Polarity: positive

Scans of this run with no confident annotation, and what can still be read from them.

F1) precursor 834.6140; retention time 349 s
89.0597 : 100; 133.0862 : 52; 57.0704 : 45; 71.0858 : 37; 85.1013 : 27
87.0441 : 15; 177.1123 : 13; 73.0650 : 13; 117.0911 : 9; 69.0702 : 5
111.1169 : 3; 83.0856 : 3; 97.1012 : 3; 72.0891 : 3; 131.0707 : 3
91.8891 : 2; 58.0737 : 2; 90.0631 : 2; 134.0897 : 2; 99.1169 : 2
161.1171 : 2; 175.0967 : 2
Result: C41H88NO15+; most likely C41H84O15 as [M+NH4]+. No structure assigned. Class: Organooxygen compounds.
Peak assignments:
- m/z 177.1123 C8H17O4+
- m/z 133.0862 C6H13O3+
- m/z 117.0911 C6H13O2+
- m/z 89.0597 C4H9O2+
- m/z 87.0441 C4H7O2+
- m/z 85.1013 C6H13+
- m/z 73.0650 C4H9O+
- m/z 71.0858 C5H11+
- m/z 69.0702 C5H9+
- m/z 57.0704 C4H9+
Possible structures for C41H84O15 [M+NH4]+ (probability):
- CCCCCCCCCCCCCOCCOCCOCCOCCOCCOCCOCCOCCOCCOCCOCCOCCOCCOCCO, p=0.28
- CC(C)CCCCCCCCCCOCCOCCOCCOCCOCCOCCOCCOCCOCCOCCOCCOCCOCCOCCO, p=0.06
- something else, p=0.66

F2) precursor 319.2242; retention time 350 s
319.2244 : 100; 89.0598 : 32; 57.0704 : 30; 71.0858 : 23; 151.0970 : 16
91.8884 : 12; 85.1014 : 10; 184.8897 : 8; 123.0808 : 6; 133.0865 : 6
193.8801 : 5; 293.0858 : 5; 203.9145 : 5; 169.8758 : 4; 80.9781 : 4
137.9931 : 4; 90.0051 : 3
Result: C18H32NaO3+; most likely C18H32O3 as [M+Na]+. No structure assigned. This ion alone may not settle the call.
Peak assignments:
- m/z 319.2244 precursor
- m/z 123.0808 C8H11O+ (C10H21NaO2 lost)
- m/z 85.1014 C6H13+
- m/z 71.0858 C5H11+
- m/z 57.0704 C4H9+

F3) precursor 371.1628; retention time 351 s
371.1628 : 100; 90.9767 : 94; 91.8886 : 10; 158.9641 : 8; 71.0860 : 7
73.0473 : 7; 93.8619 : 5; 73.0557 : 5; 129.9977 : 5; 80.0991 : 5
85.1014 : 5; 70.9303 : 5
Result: Tentative composition C25H23O3+. Possibly formed in the source.

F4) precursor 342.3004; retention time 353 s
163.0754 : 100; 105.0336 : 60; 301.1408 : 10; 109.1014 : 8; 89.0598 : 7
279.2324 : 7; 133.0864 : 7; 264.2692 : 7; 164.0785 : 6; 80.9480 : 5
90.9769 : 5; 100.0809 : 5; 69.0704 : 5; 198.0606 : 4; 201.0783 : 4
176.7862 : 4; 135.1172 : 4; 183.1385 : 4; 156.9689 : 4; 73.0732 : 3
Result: Tentative composition C20H40NO3+.

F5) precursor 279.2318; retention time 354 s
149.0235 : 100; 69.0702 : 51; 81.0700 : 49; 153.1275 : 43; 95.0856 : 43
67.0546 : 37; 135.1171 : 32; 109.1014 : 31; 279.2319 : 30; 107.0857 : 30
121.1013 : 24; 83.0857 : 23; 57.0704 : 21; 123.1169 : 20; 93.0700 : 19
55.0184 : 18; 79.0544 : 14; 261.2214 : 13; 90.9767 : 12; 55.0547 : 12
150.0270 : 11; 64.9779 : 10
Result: Composition C18H31O2+; not identified further. Class: Fatty Acyls.
Peak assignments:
- m/z 279.2319 precursor
- m/z 261.2214 C18H29O+ (H2O lost)
- m/z 153.1275 C10H17O+ (C8H14O lost)
- m/z 135.1171 C10H15+ (C8H16O2 lost)
- m/z 123.1169 C9H15+ (C9H16O2 lost)
- m/z 121.1013 C9H13+ (C9H18O2 lost)
- m/z 109.1014 C8H13+ (C10H18O2 lost)
- m/z 107.0857 C8H11+ (C10H20O2 lost)
- m/z 95.0856 C7H11+ (C11H20O2 lost)
- m/z 93.0700 C7H9+ (C11H22O2 lost)
- m/z 83.0857 C6H11+ (C12H20O2 lost)
- m/z 81.0700 C6H9+ (C12H22O2 lost)
- m/z 79.0544 C6H7+
- m/z 69.0702 C5H9+
- m/z 67.0546 C5H7+
- m/z 57.0704 C4H9+
- m/z 55.0547 C4H7+
- m/z 55.0184 C3H3O+

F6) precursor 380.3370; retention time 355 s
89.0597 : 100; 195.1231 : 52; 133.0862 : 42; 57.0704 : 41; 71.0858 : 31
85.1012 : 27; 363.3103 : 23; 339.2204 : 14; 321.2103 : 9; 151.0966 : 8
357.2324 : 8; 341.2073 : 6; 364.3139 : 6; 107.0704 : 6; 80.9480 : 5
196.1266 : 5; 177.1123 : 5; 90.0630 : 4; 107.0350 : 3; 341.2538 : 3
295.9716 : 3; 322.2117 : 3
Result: [M+NH4]+ of C20H42O5; probably 3,6,9,12-Tetraoxatetracosan-1-ol, CCCCCCCCCCCCOCCOCCOCCOCCO or a near isomer. Class: Organooxygen compounds.
Peak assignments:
- m/z 363.3103 C20H43O5+ (NH3 lost)
- m/z 195.1231 C8H19O5+ (C12H27N lost)
- m/z 151.0966 C6H15O4+
- m/z 107.0704 C4H11O3+
- m/z 85.1012 C6H13+
- m/z 71.0858 C5H11+
- m/z 57.0704 C4H9+
Possible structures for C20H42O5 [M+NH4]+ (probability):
- 3,6,9,12-Tetraoxatetracosan-1-ol, CCCCCCCCCCCCOCCOCCOCCOCCO, p=0.79
- 2-[2-[2-[2-(3-methylundecoxy)ethoxy]ethoxy]ethoxy]ethanol, CCCCCCCCC(C)CCOCCOCCOCCOCCO, p=0.03
- something else, p=0.18

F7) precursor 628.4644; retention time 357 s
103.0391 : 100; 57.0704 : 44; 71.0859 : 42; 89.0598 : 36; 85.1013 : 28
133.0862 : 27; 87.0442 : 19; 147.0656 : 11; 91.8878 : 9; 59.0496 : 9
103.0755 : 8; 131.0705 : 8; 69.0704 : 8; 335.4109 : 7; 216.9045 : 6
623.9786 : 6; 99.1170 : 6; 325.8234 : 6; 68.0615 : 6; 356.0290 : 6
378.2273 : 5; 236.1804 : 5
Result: Tentatively CCCCCCCCCCCCCOCCOCCOCCOCCOCCOCCOCCOCCOCC(=O)O or a related isomer (C31H62O11, [M+NH4]+). Class: Carboxylic acids and derivatives.
Peak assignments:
- m/z 147.0656 C6H11O4+
- m/z 133.0862 C6H13O3+
- m/z 131.0705 C6H11O3+
- m/z 103.0755 C5H11O2+
- m/z 103.0391 C4H7O3+
- m/z 99.1170 C7H15+
- m/z 89.0598 C4H9O2+
- m/z 87.0442 C4H7O2+
- m/z 85.1013 C6H13+
- m/z 71.0859 C5H11+
- m/z 69.0704 C5H9+
- m/z 59.0496 C3H7O+
- m/z 57.0704 C4H9+
Possible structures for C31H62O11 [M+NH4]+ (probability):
- CCCCCCCCCCCCCOCCOCCOCCOCCOCCOCCOCCOCCOCC(=O)O, p=0.56
- something else, p=0.44

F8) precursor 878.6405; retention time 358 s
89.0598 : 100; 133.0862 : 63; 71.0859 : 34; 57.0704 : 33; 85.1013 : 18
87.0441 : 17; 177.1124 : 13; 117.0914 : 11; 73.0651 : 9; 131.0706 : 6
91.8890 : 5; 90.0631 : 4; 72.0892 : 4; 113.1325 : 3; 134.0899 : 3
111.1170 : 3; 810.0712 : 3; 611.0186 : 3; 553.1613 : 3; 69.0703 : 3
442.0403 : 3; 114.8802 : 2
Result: Tentatively CCCCCCCCCCCCCOCCOCCOCCOCCOCCOCCOCCOCCOCCOCCOCCOCCOCCOCCOCCO or a related isomer (C43H88O16, [M+NH4]+). Class: Organooxygen compounds.
Peak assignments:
- m/z 177.1124 C8H17O4+
- m/z 133.0862 C6H13O3+
- m/z 131.0706 C6H11O3+
- m/z 117.0914 C6H13O2+
- m/z 89.0598 C4H9O2+
- m/z 87.0441 C4H7O2+
- m/z 85.1013 C6H13+
- m/z 73.0651 C4H9O+
- m/z 71.0859 C5H11+
- m/z 57.0704 C4H9+
Possible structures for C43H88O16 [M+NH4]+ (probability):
- CCCCCCCCCCCCCOCCOCCOCCOCCOCCOCCOCCOCCOCCOCCOCCOCCOCCOCCOCCO, p=0.28
- CC(C)CCCCCCCCCCOCCOCCOCCOCCOCCOCCOCCOCCOCCOCCOCCOCCOCCOCCOCCO, p=0.07
- something else, p=0.65

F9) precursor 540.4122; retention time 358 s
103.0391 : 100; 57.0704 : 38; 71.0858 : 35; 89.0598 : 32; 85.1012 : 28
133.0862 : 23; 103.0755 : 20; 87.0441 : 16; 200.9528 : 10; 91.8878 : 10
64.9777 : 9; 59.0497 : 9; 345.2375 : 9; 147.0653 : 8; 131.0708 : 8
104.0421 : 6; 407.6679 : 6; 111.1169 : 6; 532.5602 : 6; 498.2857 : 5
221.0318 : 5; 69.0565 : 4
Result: Tentatively CCCCCCCCCCCCCOCCOCCOCCOCCOCCOCCOCC(=O)O or a related isomer (C27H54O9, [M+NH4]+). Class: Carboxylic acids and derivatives.
Peak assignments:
- m/z 147.0653 C6H11O4+
- m/z 133.0862 C6H13O3+
- m/z 131.0708 C6H11O3+
- m/z 111.1169 C8H15+
- m/z 103.0755 C5H11O2+
- m/z 103.0391 C4H7O3+
- m/z 89.0598 C4H9O2+
- m/z 87.0441 C4H7O2+
- m/z 85.1012 C6H13+
- m/z 71.0858 C5H11+
- m/z 59.0497 C3H7O+
- m/z 57.0704 C4H9+
Possible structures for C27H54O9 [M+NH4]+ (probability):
- CCCCCCCCCCCCCOCCOCCOCCOCCOCCOCCOCC(=O)O, p=0.63
- something else, p=0.37

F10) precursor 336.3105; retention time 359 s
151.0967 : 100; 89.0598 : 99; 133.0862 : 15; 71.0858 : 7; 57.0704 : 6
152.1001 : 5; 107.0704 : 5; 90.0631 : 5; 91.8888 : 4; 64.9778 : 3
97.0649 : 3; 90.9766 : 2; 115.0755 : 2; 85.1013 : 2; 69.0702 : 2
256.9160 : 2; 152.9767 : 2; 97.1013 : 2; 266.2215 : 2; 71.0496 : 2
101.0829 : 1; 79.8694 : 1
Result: [M+NH4]+ of C18H38O4; probably Triethylene Glycol Monododecyl Ether, CCCCCCCCCCCCOCCOCCOCCO or a near isomer. Class: Organooxygen compounds.
Peak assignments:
- m/z 151.0967 C6H15O4+ (C12H27N lost)
- m/z 107.0704 C4H11O3+
- m/z 71.0858 C5H11+
- m/z 57.0704 C4H9+
Possible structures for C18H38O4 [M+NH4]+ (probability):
- Triethylene Glycol Monododecyl Ether, CCCCCCCCCCCCOCCOCCOCCO, p=0.77
- 2-[2-(2-dodecan-2-yloxyethoxy)ethoxy]ethanol, CCCCCCCCCCC(C)OCCOCCOCCO, p=0.05
- 2-[2-(2-dodecan-3-yloxyethoxy)ethoxy]ethanol, CCCCCCCCCC(CC)OCCOCCOCCO, p=0.04
- something else, p=0.14

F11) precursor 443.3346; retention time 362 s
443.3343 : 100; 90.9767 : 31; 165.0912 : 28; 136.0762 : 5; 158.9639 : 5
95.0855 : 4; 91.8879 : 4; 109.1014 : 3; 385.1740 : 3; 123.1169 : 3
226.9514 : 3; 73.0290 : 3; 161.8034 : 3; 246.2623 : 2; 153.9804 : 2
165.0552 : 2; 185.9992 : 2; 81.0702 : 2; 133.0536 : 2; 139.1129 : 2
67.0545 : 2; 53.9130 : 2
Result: Composition C23H48NaO6+; not identified further. This ion alone may not settle the call.

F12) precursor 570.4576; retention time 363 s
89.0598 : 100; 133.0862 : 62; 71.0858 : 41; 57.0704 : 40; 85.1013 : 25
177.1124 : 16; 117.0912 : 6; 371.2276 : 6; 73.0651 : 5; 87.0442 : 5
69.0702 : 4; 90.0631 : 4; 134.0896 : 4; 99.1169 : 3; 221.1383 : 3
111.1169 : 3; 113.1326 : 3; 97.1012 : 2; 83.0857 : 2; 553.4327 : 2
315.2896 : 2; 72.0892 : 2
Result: Tentatively CCCCCCCCCCCCCOCCOCCOCCOCCOCCOCCOCCOCCO or a related isomer (C29H60O9, [M+NH4]+). Class: Organooxygen compounds.
Peak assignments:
- m/z 371.2276 C16H35O9+ (C13H29N lost)
- m/z 177.1124 C8H17O4+
- m/z 133.0862 C6H13O3+
- m/z 117.0912 C6H13O2+
- m/z 89.0598 C4H9O2+
- m/z 87.0442 C4H7O2+
- m/z 85.1013 C6H13+
- m/z 73.0651 C4H9O+
- m/z 71.0858 C5H11+
- m/z 69.0702 C5H9+
- m/z 57.0704 C4H9+
Possible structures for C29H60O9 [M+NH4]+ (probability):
- CCCCCCCCCCCCCOCCOCCOCCOCCOCCOCCOCCOCCO, p=0.41
- CC(C)CCCCCCCCCCOCCOCCOCCOCCOCCOCCOCCOCCO, p=0.10
- something else, p=0.49

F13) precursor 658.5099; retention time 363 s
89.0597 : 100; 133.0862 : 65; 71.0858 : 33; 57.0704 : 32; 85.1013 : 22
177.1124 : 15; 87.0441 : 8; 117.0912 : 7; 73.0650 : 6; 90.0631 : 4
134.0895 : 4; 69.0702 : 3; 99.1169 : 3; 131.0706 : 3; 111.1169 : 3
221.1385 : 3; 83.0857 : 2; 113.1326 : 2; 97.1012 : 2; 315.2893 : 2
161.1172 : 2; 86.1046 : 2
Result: Tentatively C13-Alcohol-10-ethoxylate, CCCCCCCCCCCCCOCCOCCOCCOCCOCCOCCOCCOCCOCCOCCO or a related isomer (C33H68O11, [M+NH4]+). Class: Organooxygen compounds.
Peak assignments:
- m/z 177.1124 C8H17O4+
- m/z 133.0862 C6H13O3+
- m/z 117.0912 C6H13O2+
- m/z 89.0597 C4H9O2+
- m/z 87.0441 C4H7O2+
- m/z 85.1013 C6H13+
- m/z 73.0650 C4H9O+
- m/z 71.0858 C5H11+
- m/z 57.0704 C4H9+
Possible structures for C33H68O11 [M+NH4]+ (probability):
- C13-Alcohol-10-ethoxylate, CCCCCCCCCCCCCOCCOCCOCCOCCOCCOCCOCCOCCOCCOCCO, p=0.38
- CC(C)CCCCCCCCCCOCCOCCOCCOCCOCCOCCOCCOCCOCCOCCO, p=0.04
- something else, p=0.58

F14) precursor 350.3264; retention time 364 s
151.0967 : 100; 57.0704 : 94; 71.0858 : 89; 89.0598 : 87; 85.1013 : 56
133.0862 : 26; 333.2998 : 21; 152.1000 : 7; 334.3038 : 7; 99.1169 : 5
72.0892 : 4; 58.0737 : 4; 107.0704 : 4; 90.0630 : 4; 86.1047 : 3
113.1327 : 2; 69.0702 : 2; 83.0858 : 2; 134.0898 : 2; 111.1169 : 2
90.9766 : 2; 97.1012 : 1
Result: Tentatively 2-[2-(2-tridecoxyethoxy)ethoxy]ethanol, CCCCCCCCCCCCCOCCOCCOCCO or a related isomer (C19H40O4, [M+NH4]+). Class: Organooxygen compounds.
Peak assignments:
- m/z 333.2998 C19H41O4+ (NH3 lost)
- m/z 151.0967 C6H15O4+ (C13H29N lost)
- m/z 99.1169 C7H15+
- m/z 85.1013 C6H13+
- m/z 71.0858 C5H11+
- m/z 57.0704 C4H9+
Possible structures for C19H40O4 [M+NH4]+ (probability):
- 2-[2-(2-tridecoxyethoxy)ethoxy]ethanol, CCCCCCCCCCCCCOCCOCCOCCO, p=0.59
- 2-[2-[2-(11-methyldodecoxy)ethoxy]ethoxy]ethanol, CC(C)CCCCCCCCCCOCCOCCOCCO, p=0.07
- something else, p=0.34

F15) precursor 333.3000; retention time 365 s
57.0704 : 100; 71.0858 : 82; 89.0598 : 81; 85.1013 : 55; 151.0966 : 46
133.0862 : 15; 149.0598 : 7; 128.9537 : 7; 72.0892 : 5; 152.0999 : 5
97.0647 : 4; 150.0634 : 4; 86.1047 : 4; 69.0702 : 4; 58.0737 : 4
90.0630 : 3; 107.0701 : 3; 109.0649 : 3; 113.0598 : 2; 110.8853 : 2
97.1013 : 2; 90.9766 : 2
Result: Tentatively 2-[2-(2-tridecoxyethoxy)ethoxy]ethanol, CCCCCCCCCCCCCOCCOCCOCCO or a related isomer (C19H40O4, [M+H]+). Class: Organooxygen compounds.
Peak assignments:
- m/z 151.0966 C6H15O4+ (C13H26 lost)
- m/z 97.0647 C6H9O+
- m/z 85.1013 C6H13+
- m/z 71.0858 C5H11+
- m/z 57.0704 C4H9+
Possible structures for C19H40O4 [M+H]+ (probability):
- 2-[2-(2-tridecoxyethoxy)ethoxy]ethanol, CCCCCCCCCCCCCOCCOCCOCCO, p=0.65
- 2-[2-[2-(11-methyldodecoxy)ethoxy]ethoxy]ethanol, CC(C)CCCCCCCCCCOCCOCCOCCO, p=0.04
- something else, p=0.31
